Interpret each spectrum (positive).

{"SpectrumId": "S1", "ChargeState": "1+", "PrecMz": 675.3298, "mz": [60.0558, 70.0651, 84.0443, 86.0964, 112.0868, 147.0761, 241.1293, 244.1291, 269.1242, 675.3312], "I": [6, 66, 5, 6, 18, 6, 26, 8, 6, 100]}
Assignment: Fragment formulas: 241.1293 C10H17N4O3+, 70.0651 C4H8N+. Tentative composition C27H47N8O12+. tR 2.6 min.

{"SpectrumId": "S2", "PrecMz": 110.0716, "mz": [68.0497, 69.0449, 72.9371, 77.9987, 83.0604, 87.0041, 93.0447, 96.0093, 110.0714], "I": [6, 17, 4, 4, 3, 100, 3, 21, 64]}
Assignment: Peaks explained: 69.0449 C3H5N2+, 68.0497 C4H6N+. C5H8N3+; most likely C5H7N3 as [M+H]+. No structure assigned. Some main peaks are unassigned, so the spectrum may be mixed. tR 8.6 min.

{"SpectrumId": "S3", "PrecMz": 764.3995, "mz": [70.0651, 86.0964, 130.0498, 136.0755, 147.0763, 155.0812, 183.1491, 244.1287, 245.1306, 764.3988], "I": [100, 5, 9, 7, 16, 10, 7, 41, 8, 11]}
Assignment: Low-mass fragments fit 155.0812 C7H11N2O2+, 147.0763 C5H11N2O3+, 70.0651 C4H8N+. No confident formula. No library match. tR 4.7 min.

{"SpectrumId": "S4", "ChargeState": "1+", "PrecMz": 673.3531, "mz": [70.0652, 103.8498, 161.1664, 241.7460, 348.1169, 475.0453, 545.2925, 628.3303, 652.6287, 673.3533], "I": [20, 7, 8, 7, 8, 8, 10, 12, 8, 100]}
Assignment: Losses from the precursor: CH3NO to 628.3303. Tentative composition C31H50N6NaO9+. This ion alone may not settle the call. tR 5.6 min.

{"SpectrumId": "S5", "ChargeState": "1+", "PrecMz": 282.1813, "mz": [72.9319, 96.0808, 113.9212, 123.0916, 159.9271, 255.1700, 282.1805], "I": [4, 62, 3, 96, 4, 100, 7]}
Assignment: Losses from the precursor: HCN to 255.1700. Tentative composition C14H24N3O3+. tR 5.5 min.

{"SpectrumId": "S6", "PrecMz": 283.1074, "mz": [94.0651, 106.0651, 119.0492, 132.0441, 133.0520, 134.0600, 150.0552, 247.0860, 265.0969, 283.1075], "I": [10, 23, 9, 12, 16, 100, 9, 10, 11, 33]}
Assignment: Losses from the precursor: H2O to 265.0969. Tentatively (2-acetylphenyl)-(2-acetylphenyl)imino-oxidoazanium, CC(=O)c1ccccc1N=[N+]([O-])c1ccccc1C(C)=O (C16H14N2O3, [M+H]+). tR 5.9 min.
Ranked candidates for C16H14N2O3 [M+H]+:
  (2-acetylphenyl)-(2-acetylphenyl)imino-oxidoazanium, CC(=O)c1ccccc1N=[N+]([O-])c1ccccc1C(C)=O (0.58)
  other (0.42)

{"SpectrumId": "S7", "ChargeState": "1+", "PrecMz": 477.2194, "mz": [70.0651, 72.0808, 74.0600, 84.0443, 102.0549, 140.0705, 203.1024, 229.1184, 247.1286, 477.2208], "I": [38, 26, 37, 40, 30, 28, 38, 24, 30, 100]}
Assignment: Main product ions: 203.1024 C8H15N2O4+, 84.0443 C4H6NO+, 70.0651 C4H8N+. C19H33N4O10+; most likely C19H32N4O10 as [M+H]+. No structure assigned. tR 2.9 min.

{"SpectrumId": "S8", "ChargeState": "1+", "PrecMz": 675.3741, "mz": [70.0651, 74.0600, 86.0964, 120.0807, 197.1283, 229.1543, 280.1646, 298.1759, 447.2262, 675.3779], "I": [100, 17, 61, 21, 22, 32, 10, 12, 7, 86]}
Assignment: Low-mass fragments fit 120.0807 C8H10N+, 86.0964 C5H12N+, 70.0651 C4H8N+. No confident formula. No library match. tR 4.4 min.

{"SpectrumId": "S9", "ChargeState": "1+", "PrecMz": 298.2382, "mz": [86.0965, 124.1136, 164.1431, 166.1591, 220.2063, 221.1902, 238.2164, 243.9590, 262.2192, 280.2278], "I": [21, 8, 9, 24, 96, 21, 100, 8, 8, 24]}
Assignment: Losses from the precursor: H2O to 280.2278, C2H4O2 to 238.2164. Fragment formulas: 280.2278 C17H30NO2+, 238.2164 C15H28NO+, 220.2063 C15H26N+. C17H32NO3+; most likely C17H31NO3 as [M+H]+. No structure assigned. tR 8.6 min.

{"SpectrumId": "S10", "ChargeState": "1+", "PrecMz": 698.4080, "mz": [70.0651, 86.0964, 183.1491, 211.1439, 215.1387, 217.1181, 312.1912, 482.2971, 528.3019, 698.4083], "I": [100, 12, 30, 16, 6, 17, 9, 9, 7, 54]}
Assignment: C32H56N7O10+; most likely C32H55N7O10 as [M+H]+. No structure assigned. tR 3.7 min.

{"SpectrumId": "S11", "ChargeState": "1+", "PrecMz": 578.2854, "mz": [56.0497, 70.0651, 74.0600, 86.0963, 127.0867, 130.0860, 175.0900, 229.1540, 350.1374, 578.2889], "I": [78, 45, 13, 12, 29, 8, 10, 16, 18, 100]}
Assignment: Low-mass fragments fit 127.0867 C6H11N2O+, 70.0651 C4H8N+, 56.0497 C3H6N+. No confident formula. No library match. tR 3.6 min.

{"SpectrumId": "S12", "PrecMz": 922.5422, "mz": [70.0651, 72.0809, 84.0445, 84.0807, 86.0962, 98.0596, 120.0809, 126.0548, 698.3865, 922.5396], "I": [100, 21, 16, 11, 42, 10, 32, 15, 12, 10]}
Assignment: Low-mass fragments fit 120.0809 C8H10N+, 86.0962 C5H12N+, 70.0651 C4H8N+. No confident formula. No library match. tR 5.3 min.

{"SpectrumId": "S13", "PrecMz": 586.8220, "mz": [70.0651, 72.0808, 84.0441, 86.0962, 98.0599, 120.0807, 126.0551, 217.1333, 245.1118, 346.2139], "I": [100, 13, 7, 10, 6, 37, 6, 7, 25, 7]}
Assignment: Low-mass fragments fit 120.0807 C8H10N+, 72.0808 C4H10N+, 70.0651 C4H8N+. No confident formula. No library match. tR 5.1 min.

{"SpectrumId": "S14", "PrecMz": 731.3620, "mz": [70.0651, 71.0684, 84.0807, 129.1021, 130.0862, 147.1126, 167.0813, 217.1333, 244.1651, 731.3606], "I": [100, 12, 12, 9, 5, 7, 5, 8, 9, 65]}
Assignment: Tentative composition C35H52N7O8S+. The selected precursor is its M+1 isotope peak. tR 4.2 min.

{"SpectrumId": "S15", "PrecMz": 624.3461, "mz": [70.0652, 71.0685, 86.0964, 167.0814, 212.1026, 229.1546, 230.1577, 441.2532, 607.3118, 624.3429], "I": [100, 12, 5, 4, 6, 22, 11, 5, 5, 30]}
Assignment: Tentative composition C29H47N6O9+. The selected precursor is its M+1 isotope peak. tR 5.1 min.

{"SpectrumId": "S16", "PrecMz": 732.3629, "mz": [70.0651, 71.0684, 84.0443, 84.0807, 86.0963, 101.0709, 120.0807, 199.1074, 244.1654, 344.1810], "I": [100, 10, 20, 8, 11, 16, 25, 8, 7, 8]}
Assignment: Low-mass fragments fit 120.0807 C8H10N+, 84.0443 C4H6NO+, 70.0651 C4H8N+. No confident formula. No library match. tR 4.3 min.

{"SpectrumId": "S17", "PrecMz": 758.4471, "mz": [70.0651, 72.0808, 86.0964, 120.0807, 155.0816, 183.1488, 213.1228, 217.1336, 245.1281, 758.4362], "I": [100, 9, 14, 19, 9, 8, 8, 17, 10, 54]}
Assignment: Low-mass fragments fit 120.0807 C8H10N+, 86.0964 C5H12N+, 70.0651 C4H8N+. No confident formula. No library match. tR 4.7 min.

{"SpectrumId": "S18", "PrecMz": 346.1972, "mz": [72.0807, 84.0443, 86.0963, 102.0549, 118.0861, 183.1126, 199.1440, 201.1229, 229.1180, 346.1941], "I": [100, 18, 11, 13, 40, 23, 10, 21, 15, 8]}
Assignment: Assigned ions: 201.1229 C9H17N2O3+, 183.1126 C9H15N2O2+, 118.0861 C5H12NO2+, 72.0807 C4H10N+. [M+H]+ of C15H27N3O6; a weak lead is Glu-Val-Val, CC(C)C(NC(=O)C(NC(=O)C(N)CCC(=O)O)C(C)C)C(=O)O or something close to it. tR 1.5 min.
Ranked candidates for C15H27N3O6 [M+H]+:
  Glu-Val-Val, CC(C)C(NC(=O)C(NC(=O)C(N)CCC(=O)O)C(C)C)C(=O)O (0.35)
  other (0.65)

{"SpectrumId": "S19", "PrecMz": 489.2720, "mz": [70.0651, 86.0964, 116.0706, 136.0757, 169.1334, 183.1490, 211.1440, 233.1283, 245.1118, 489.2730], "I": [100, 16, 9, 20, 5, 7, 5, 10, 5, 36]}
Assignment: [M+H]+ of C25H36N4O6; a weak lead is CC(C)CC(N)C(=O)N1CCCC1C(=O)NC(Cc1ccc(O)cc1)C(=O)N1CCCC1C(=O)O or something close to it. tR 3.7 min.
Ranked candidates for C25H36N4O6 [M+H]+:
  CC(C)CC(N)C(=O)N1CCCC1C(=O)NC(Cc1ccc(O)cc1)C(=O)N1CCCC1C(=O)O (0.64)
  CCC(C)C(N)C(=O)N1CCCC1C(=O)NC(Cc1ccc(O)cc1)C(=O)N1CCCC1C(=O)O (in silico) (0.04)
  other (0.32)

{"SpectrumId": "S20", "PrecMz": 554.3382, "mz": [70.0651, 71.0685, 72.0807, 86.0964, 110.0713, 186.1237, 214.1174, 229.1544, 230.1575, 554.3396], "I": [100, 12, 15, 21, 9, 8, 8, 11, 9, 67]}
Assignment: C26H45N6O7+; most likely C26H44N6O7 as [M+H]+. No structure assigned. The selected precursor is its M+1 isotope peak. tR 4.1 min.

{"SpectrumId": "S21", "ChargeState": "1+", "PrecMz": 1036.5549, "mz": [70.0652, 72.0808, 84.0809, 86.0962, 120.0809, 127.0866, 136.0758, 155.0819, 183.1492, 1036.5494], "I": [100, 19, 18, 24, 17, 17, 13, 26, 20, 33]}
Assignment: Low-mass fragments fit 86.0962 C5H12N+, 72.0808 C4H10N+, 70.0652 C4H8N+. No confident formula. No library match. tR 5.2 min.

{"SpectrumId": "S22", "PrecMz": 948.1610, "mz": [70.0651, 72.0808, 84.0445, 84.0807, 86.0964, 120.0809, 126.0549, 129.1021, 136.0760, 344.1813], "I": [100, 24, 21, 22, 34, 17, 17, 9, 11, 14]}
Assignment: Low-mass fragments fit 86.0964 C5H12N+, 72.0808 C4H10N+, 70.0651 C4H8N+. No confident formula. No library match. tR 5.1 min.

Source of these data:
Organism or sample type: Pseudomonas aeruginosa
Mass spectrometer: Q Exactive
Health: cystic fibrosis clinical isolate
Material: culture
Extract: ethanol
Medium: Lysogeny Broth (LB)
Strain: isolate VVP39
Project: P aeruginosa specialized metabolome
